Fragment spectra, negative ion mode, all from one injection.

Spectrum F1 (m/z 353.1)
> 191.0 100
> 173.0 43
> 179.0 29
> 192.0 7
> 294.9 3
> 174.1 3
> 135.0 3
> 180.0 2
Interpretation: Tentatively Chlorogenic Acid, O=C(C=Cc1ccc(O)c(O)c1)OC1CC(O)(C(=O)O)CC(O)C1O (C16H18O9, [M-H]-). This spectrum alone may not be enough to confirm it. (p = 0.52). Retention time: 20.1 min. CE 35.
Possible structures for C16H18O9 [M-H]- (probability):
  Chlorogenic Acid, O=C(C=Cc1ccc(O)c(O)c1)OC1CC(O)(C(=O)O)CC(O)C1O, p=0.52
  none of these, p=0.48

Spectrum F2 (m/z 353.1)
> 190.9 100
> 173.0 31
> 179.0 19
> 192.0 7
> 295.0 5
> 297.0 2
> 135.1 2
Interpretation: Ion formula probably C16H17O9-. This spectrum alone may not be enough to confirm it. Retention time: 20.2 min. CE 35.

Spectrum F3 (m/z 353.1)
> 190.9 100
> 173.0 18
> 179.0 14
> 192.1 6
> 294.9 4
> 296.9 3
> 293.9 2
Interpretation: Ion formula probably C16H17O9-. This spectrum alone may not be enough to confirm it. Retention time: 20.2 min. CE 35.

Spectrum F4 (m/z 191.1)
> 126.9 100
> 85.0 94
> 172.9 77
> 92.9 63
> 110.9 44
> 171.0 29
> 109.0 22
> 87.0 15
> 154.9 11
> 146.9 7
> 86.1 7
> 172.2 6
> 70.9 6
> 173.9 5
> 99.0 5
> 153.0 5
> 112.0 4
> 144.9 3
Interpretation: Ion formula probably C7H11O6-. This spectrum alone may not be enough to confirm it. Retention time: 20.5 min. CE 35.

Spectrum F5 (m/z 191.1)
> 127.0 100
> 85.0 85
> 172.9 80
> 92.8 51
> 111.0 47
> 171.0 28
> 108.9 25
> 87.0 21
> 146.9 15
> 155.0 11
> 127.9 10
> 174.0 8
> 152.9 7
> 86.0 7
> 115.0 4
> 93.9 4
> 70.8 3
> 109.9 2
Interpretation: Ion formula probably C7H11O6-. This spectrum alone may not be enough to confirm it. Retention time: 20.7 min. CE 35.

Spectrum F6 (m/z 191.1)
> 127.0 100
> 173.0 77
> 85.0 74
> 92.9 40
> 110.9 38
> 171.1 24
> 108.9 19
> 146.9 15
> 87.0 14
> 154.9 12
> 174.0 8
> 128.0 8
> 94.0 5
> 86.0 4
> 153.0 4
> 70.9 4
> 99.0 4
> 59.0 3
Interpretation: Ion formula probably C7H11O6-. This spectrum alone may not be enough to confirm it. Retention time: 20.7 min. CE 35.

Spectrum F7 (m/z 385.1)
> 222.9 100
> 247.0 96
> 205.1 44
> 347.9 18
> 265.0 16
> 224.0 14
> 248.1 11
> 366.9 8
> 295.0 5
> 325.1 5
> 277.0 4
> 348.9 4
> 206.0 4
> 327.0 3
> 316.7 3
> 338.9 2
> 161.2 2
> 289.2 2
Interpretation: Ion formula probably C17H21O10-. This spectrum alone may not be enough to confirm it. Retention time: 21.2 min. CE 35.

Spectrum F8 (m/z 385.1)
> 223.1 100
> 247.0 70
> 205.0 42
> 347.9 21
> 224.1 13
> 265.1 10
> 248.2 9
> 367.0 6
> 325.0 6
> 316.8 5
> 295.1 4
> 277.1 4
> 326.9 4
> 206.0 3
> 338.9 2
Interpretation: Ion formula probably C17H21O10-. This spectrum alone may not be enough to confirm it. Retention time: 21.4 min. CE 35.

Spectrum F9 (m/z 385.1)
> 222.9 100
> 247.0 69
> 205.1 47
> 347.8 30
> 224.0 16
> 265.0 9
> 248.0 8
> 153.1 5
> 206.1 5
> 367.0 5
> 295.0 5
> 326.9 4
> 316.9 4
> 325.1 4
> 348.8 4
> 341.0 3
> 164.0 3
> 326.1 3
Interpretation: Ion formula probably C17H21O10-. This spectrum alone may not be enough to confirm it. Retention time: 21.5 min. CE 35.

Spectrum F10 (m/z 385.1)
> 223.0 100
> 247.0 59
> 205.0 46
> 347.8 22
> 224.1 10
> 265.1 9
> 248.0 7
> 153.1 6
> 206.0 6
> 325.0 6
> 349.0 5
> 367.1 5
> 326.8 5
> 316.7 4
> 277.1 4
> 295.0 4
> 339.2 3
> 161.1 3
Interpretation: Ion formula probably C17H21O10-. This spectrum alone may not be enough to confirm it. (p = 0.66). Retention time: 21.5 min. CE 35.

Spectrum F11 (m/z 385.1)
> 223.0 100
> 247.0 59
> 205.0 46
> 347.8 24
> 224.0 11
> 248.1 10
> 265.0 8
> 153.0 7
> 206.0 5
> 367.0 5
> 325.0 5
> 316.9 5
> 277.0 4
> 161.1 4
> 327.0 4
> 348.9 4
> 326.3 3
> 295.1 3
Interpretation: Ion formula probably C17H21O10-. This spectrum alone may not be enough to confirm it. Retention time: 21.6 min. CE 35.

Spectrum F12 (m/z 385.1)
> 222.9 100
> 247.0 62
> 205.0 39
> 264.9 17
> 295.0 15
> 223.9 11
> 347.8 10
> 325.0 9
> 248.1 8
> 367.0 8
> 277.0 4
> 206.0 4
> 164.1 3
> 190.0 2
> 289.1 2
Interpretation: Ion formula probably C17H21O10-. This spectrum alone may not be enough to confirm it. Retention time: 22.3 min. CE 35.

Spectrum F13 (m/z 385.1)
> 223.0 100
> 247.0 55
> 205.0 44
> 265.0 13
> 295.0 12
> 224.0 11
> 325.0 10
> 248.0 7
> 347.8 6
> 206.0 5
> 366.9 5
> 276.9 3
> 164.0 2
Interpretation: Ion formula probably C17H21O10-. This spectrum alone may not be enough to confirm it. Retention time: 22.3 min. CE 35.

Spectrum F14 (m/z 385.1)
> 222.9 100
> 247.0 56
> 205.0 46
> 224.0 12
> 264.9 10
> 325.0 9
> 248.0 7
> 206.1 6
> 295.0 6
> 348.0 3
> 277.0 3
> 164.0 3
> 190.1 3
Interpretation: Ion formula probably C17H21O10-. This spectrum alone may not be enough to confirm it. Retention time: 22.4 min. CE 35.

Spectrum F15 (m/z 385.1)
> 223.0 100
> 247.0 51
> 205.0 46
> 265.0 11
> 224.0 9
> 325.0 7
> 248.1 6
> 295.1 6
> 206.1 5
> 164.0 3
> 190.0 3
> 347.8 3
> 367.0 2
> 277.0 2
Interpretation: Ion formula probably C17H21O10-. This spectrum alone may not be enough to confirm it. Retention time: 22.4 min. CE 35.

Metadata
Acquired on: Thermo Scientific LTQ FT
Repository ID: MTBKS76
